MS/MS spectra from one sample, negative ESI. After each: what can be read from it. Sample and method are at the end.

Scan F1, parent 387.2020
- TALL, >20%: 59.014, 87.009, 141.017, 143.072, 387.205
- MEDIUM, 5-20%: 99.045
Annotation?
No formula scored well. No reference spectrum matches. The spectrum may be mixed. RT 4.8 min. Collision energy 30.

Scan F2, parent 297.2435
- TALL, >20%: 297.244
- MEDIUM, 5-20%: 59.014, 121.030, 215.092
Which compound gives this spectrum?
Composition C18H33O3-; not identified further. The spectrum may be mixed. RT 4.8 min. Collision energy 30.

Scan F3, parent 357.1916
- TALL, >20%: 59.014 [C2H3O2-], 82.954, 84.094, 87.009 [C3H3O3-], 134.153
Which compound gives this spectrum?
Tentative composition C18H29O7-. Confidence 0.89. The spectrum may be mixed. RT 4.8 min. Collision energy 30.

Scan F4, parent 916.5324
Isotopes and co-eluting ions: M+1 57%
- TALL, >20%: 129.056 [C6H9O3-], 152.996, 168.044, 224.071 [C14H10NO2-], 257.229, 267.231 [C15H32NaO2-], 269.248 [C17H33O2-], 301.218 [C20H29O2-], 315.194, 483.241, 723.146, 881.641
- MEDIUM, 5-20%: 303.232 [C20H31O2-], 815.147
Identity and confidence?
Tentative composition C48H80NNaO12P-. Another ion of the same compound would help confirm this. Confidence 0.74. RT 4.7 min. Collision energy 30.

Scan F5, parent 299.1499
- TALL, >20%: 59.014 [C2H3O2-], 75.084, 87.009 [C3H3O3-], 97.065 [C6H9O-], 179.782, 217.003, 299.150 [precursor]
Which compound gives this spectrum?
Tentative composition C15H23O6-. This scan alone may not settle the call. Confidence 0.82. The spectrum may be mixed. RT 4.7 min. Collision energy 30.

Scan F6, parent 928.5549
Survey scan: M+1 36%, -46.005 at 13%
- TALL, >20%: 281.249 [C18H33O2-]
- MEDIUM, 5-20%: 152.996, 166.872, 217.161, 261.152 [C19H19N-•], 295.265 [C19H35O2-], 299.114 [C14H19O7-], 556.139, 744.946, 844.160
What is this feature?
Tentative composition C46H84NNaO14P-. Another ion of the same compound would help confirm this. Confidence 0.60. RT 4.7 min. Collision energy 30.

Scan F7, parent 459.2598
- TALL, >20%: 59.014 [C2H3O2-], 74.996, 113.062 [C6H9O2-]
Best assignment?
Tentative composition C23H39O9-. This scan alone may not settle the call. Confidence 0.71. The spectrum may be mixed. RT 4.8 min. Collision energy 30.

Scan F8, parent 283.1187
- TALL, >20%: 83.050 [C5H7O-], 99.045 [C5H7O2- (C9H12O4 lost)], 239.165, 283.120 [precursor]
What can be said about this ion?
Composition C14H19O6-; not identified further. This scan alone may not settle the call. Confidence 0.93. The spectrum may be mixed. RT 4.8 min. Collision energy 30.

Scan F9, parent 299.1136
- TALL, >20%: 59.014 [C2H3O2-], 83.931, 87.009 [C3H3O3-], 113.061 [C6H9O2- (C8H10O5 lost)], 217.004
Best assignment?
Composition C14H19O7-; not identified further. This scan alone may not settle the call. Confidence 0.96. The spectrum may be mixed. RT 4.8 min. Collision energy 30.

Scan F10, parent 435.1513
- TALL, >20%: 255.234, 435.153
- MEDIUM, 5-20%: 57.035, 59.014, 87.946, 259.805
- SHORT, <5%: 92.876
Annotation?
No formula scored well. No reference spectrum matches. The spectrum may be mixed. RT 4.8 min. Collision energy 30.

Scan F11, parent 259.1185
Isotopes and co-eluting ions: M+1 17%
- TALL, >20%: 59.014 [C2H3O2-], 87.009 [C3H3O3- (C9H16O3 lost)], 259.120 [precursor]
- MEDIUM, 5-20%: 95.062, 143.034, 143.072 [C7H11O3- (C5H8O3 lost)]
Annotation?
Likely formula C12H20O6 ([M-H]-, ion C12H19O6-). Confidence 0.74. RT 4.8 min. Collision energy 30.

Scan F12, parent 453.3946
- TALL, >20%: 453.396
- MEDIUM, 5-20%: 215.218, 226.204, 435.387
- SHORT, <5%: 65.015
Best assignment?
Composition C28H53O4-; not identified further. This scan alone may not settle the call. The spectrum may be mixed. RT 4.7 min. Collision energy 30.

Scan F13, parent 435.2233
- TALL, >20%: 59.014 [C2H3O2-], 97.067 [C6H9O-], 98.096, 255.234 [C16H31O2- (C4H4O8 lost)], 351.058
Annotation?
Tentative composition C20H35O10-. Another ion of the same compound would help confirm this. Confidence 0.81. The spectrum may be mixed. RT 4.7 min. Collision energy 30.

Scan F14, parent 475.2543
- TALL, >20%: 59.014 [C2H3O2-], 87.009 [C3H3O3-], 428.272
What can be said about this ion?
Composition C23H39O10-; not identified further. This scan alone may not settle the call. Confidence 0.92. The spectrum may be mixed. RT 4.8 min. Collision energy 30.

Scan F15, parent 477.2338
- TALL, >20%: 51.928, 57.034 [C3H5O-], 59.014 [C2H3O2-], 61.989, 97.066 [C6H9O-], 99.045 [C5H7O2-], 113.061 [C6H9O2-]
Identity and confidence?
Tentative composition C22H37O11-. Confidence 0.86. The spectrum may be mixed. RT 4.8 min. Collision energy 30.

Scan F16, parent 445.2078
- TALL, >20%: 59.014 [C2H3O2-], 87.009 [C3H3O3-], 97.067 [C6H9O-], 115.914, 185.015, 185.040, 198.019, 303.714
What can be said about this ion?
Tentative composition C21H33O10-. This scan alone may not settle the call. Confidence 0.83. The spectrum may be mixed. RT 4.8 min. Collision energy 30.

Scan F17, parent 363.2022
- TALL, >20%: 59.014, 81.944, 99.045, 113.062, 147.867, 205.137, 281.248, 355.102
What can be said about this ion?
Tentative composition C17H31O8-. This scan alone may not settle the call. The spectrum may be mixed. RT 4.8 min. Collision energy 30.

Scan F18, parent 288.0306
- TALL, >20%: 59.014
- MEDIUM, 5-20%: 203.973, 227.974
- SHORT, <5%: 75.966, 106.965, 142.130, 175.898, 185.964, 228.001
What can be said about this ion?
Tentative formulas, best first: C11H12Cl2N3O2- (score 0.51, explains 76%). The first would be C11H13Cl2N3O2 as [M-H]-. If C11H12Cl2N3O2-: assigned ions: 227.974 C8H4Cl2N3O-, 203.973 C6H4Cl2N3O-, 59.014 C2H3O2-. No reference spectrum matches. The spectrum may be mixed. RT 4.8 min. Collision energy 30.

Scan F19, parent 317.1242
- TALL, >20%: 59.014 [C2H3O2-], 87.009 [C3H3O3-], 99.045 [C5H7O2-]
- MEDIUM, 5-20%: 57.035 [C3H5O-], 95.050 [C6H7O-], 101.898, 198.140, 203.174, 257.140, 296.797
Best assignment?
Tentative composition C14H21O8-. Confidence 0.57. The spectrum may be mixed. RT 4.8 min. Collision energy 30.

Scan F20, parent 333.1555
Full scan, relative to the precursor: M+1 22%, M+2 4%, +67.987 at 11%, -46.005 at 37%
- TALL, >20%: 57.035 [C3H5O-], 59.014 [C2H3O2-], 71.990, 87.009 [C3H3O3-], 113.061 [C6H9O2-]
- MEDIUM, 5-20%: 87.953, 124.954
Best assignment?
Tentative composition C15H25O8-. Confidence 0.88. RT 4.8 min. Collision energy 30.

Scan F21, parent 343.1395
- TALL, >20%: 59.014 [C2H3O2-], 87.009 [C3H3O3-], 136.024, 343.139 [precursor]
Identity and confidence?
Composition C16H23O8-; not identified further. This scan alone may not settle the call. Confidence 0.95. The spectrum may be mixed. RT 4.7 min. Collision energy 30.

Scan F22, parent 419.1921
- TALL, >20%: 59.014 [C2H3O2-], 97.066 [C6H9O-], 337.238
- MEDIUM, 5-20%: 81.926, 88.026, 113.060 [C6H9O2-], 141.016, 141.990, 255.231
What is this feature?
Composition C19H31O10-; not identified further. This scan alone may not settle the call. Confidence 0.92. The spectrum may be mixed. RT 4.8 min. Collision energy 30.

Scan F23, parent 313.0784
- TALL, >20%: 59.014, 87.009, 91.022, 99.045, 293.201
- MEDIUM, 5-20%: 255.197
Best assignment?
Tentative formulas, best first: C11H21O6S2- (score 0.83, explains 77%). The first would be C11H22O6S2 as [M-H]-. If C11H21O6S2-: assigned ions: 99.045 C5H7O2-, 91.022 C3H7OS-, 87.009 C3H3O3-, 59.014 C2H3O2-. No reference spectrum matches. The spectrum may be mixed. RT 4.8 min. Collision energy 30.

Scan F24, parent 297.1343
- TALL, >20%: 57.035 [C3H5O-], 59.014 [C2H3O2-], 62.023, 164.050, 198.089 [C10H14O4-•]
What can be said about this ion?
Tentative composition C15H21O6-. Confidence 0.72. The spectrum may be mixed. RT 4.7 min. Collision energy 30.

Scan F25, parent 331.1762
- TALL, >20%: 59.014 [C2H3O2-]
- MEDIUM, 5-20%: 81.986, 86.881, 141.171, 271.119 [C13H19O6- (C3H8O lost)], 331.178 [precursor]
Annotation?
Composition C16H27O7-; not identified further. This scan alone may not settle the call. Confidence 0.96. The spectrum may be mixed. RT 4.8 min. Collision energy 30.

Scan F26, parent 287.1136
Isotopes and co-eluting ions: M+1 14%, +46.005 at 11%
- TALL, >20%: 59.014 [C2H3O2-], 287.115 [precursor]
- MEDIUM, 5-20%: 57.035 [C3H5O-], 185.963, 203.973, 227.975
Best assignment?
Tentative composition C13H19O7-. Confidence 0.56. RT 4.8 min. Collision energy 30.

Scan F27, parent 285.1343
- TALL, >20%: 59.014 [C2H3O2-], 87.009 [C3H3O3- (C11H18O3 lost)], 121.030 [C7H5O2- (C7H16O4 lost)], 258.776, 267.200, 285.135 [precursor]
Which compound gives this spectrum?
Tentative composition C14H21O6-. Confidence 0.57. The spectrum may be mixed. RT 4.8 min. Collision energy 30.

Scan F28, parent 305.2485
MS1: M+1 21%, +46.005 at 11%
- TALL, >20%: 59.014 [C2H3O2-], 305.249 [precursor]
- MEDIUM, 5-20%: 57.035 [C3H5O-], 113.061 [C6H9O2- (C14H24 lost)], 141.017, 220.153
Annotation?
Tentatively the lipid FA 20:3 (C20H34O2, [M-H]-). Confidence 0.51. RT 4.8 min. Collision energy 30.

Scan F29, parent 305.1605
- TALL, >20%: 59.014 [C2H3O2-], 113.061 [C6H9O2- (C8H16O5 lost)], 141.017
- MEDIUM, 5-20%: 244.868
Identity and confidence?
Composition C14H25O7-; not identified further. This scan alone may not settle the call. Confidence 0.95. The spectrum may be mixed. RT 4.7 min. Collision energy 30.

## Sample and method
Organism: Caenorhabditis elegans
Acquired on: Thermo Orbitrap ID-X Tribrid
Preparation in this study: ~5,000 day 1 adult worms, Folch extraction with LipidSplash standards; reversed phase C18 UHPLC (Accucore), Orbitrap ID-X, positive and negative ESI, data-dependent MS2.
This injection: time: day 1 adult; method: negative mode lipidomics, C18; medium: NGM plates with OP50, 51 mM NaCl; genotype: wild type; material: whole worms (day 1 adults)
Dataset: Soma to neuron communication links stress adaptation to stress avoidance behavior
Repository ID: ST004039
